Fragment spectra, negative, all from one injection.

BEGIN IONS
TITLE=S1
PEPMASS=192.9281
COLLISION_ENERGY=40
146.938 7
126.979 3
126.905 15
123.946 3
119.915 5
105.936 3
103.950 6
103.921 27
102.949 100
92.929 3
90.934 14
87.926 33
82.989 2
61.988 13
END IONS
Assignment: Reads as inorganic or metal-containing ion. Confidence 0.80. The spectrum may be mixed. tR 7.2 min.

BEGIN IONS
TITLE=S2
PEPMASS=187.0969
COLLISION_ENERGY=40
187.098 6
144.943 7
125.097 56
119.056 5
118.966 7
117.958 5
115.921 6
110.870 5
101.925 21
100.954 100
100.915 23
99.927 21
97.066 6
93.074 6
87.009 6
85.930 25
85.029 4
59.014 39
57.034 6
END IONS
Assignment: Composition C9H15O4-; not identified further. Much of the strong signal is not assigned to this ion. tR 7.2 min.

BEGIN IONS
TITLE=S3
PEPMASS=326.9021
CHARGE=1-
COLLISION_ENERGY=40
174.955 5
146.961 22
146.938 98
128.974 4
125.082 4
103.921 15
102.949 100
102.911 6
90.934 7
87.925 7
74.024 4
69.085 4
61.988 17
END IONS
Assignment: Reads as inorganic or metal-containing ion. Confidence 0.80. tR 7.2 min.

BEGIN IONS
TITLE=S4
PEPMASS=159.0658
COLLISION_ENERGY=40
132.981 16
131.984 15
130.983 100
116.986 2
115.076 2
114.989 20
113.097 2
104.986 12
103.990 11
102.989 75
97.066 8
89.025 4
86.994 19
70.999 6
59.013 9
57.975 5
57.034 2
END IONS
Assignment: Ion formula probably C7H11O4-. The call may need more than this one scan. Much of the strong signal is not assigned to this ion. The spectrum may be mixed. tR 7.2 min.

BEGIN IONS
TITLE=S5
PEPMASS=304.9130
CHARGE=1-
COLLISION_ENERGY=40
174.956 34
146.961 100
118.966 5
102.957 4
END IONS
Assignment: Reads as inorganic or metal-containing ion. Confidence 0.80. tR 7.3 min.

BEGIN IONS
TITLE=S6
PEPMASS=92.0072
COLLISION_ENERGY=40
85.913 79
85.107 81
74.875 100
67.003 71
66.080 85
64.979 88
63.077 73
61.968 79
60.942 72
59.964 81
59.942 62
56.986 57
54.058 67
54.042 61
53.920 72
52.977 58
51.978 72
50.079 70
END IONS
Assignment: Reads as inorganic or metal-containing ion. Confidence 0.65. tR 7.3 min.

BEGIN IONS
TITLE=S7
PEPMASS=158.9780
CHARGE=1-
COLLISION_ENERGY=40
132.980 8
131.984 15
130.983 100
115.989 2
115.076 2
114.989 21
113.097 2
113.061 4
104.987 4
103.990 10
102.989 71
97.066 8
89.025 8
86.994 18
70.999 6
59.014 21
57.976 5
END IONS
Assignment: Neutral losses: CO to 130.983, CO2 to 114.989. tR 7.3 min.

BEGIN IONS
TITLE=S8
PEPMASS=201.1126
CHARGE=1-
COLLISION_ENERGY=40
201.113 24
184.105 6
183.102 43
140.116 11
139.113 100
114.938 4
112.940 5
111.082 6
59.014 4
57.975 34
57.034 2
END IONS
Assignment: [M-H]- of C10H18O4, probably Sebacic acid, O=C(O)CCCCCCCCC(=O)O. Likely class: Fatty Acyls. Confidence 0.80. The spectrum may be mixed. tR 7.3 min.
Peaks:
  m/z 201.113 C10H17O4- precursor
  m/z 183.102 C10H15O3- loss of H2O
  m/z 139.113 C9H15O- loss of CH2O3
  m/z 111.082 C7H11O- loss of C3H6O3
Chance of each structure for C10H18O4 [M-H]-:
  80% Sebacic acid, O=C(O)CCCCCCCCC(=O)O
  20% other

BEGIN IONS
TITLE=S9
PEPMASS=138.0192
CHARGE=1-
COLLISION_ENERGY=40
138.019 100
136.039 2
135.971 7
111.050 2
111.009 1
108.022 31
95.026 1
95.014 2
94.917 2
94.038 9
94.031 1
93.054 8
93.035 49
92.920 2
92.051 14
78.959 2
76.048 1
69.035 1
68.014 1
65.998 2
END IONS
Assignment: [M-H]- of C6H5NO3; best candidate, uncertain: 2-nitrophenol, O=[N+]([O-])c1ccccc1O. tR 7.3 min.

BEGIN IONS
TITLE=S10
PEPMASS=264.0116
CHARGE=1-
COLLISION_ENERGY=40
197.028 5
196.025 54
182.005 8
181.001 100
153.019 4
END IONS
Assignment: Likely formula C8H7NO5 ([M-H+HCOONa]-, ion C9H7NNaO7-). Another ion of the same compound would help confirm this. Confidence 0.88. tR 7.3 min.
Peaks:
  m/z 196.025 C8H6NO5- loss of CHNaO2

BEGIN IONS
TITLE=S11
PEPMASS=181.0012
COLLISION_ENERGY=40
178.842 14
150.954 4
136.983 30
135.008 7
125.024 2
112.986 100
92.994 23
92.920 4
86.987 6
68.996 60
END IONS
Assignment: Reads as inorganic or metal-containing ion. Confidence 0.80. The spectrum may be mixed. tR 7.3 min.

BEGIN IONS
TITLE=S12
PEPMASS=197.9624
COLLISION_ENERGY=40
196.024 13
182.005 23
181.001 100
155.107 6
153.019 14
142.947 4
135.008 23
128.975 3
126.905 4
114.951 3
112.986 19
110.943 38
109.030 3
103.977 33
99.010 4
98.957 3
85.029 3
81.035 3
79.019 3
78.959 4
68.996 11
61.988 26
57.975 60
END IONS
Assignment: Reads as inorganic or metal-containing ion. Confidence 0.80. tR 7.4 min.

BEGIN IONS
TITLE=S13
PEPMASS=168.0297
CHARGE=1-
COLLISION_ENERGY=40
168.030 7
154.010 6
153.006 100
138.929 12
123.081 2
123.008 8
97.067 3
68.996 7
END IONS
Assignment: Ranked ion formulas (unconfirmed): C7H6NO4-, score 0.94. tR 7.4 min.

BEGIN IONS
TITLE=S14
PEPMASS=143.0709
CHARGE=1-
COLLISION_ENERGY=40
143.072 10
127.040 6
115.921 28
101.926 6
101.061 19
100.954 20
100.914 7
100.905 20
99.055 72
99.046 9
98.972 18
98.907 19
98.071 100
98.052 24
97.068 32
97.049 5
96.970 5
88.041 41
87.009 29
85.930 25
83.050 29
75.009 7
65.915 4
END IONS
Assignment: Composition C7H11O3-; not identified further. Much of the strong signal is not assigned to this ion. The spectrum may be mixed. tR 7.4 min.

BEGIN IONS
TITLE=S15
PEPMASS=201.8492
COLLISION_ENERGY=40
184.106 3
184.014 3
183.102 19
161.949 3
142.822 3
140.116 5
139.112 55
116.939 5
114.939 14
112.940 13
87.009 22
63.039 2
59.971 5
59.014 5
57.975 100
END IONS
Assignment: Reads as inorganic or metal-containing ion. Confidence 0.80. The spectrum may be mixed. tR 7.5 min.

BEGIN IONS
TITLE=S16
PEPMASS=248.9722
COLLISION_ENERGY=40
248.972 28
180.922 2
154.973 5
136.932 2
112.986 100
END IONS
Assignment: Reads as inorganic or metal-containing ion. This scan alone may not settle the call. Confidence 0.78. The spectrum may be mixed. tR 7.5 min.

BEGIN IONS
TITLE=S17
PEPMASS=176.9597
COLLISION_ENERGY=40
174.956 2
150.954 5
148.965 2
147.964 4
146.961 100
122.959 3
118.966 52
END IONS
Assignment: Reads as inorganic or metal-containing ion. Confidence 0.80. The spectrum may be mixed. tR 7.5 min.

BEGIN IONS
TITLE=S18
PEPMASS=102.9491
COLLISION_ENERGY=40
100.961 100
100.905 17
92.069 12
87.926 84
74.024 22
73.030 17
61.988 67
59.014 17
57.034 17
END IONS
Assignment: Unknown. The spectrum may be mixed. tR 7.5 min.

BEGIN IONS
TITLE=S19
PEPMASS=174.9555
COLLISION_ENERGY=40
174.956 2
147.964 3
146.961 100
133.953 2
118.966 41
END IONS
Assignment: Likely calcium adduct ion: CaC3H3O6-. Confidence 0.89. tR 7.5 min.

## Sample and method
Source: Caenorhabditis elegans
Run details: fraction: 4-4.5 min; method: negative mode; treatment: heat shock; fractionation: fraction 4-4.5 min
Study: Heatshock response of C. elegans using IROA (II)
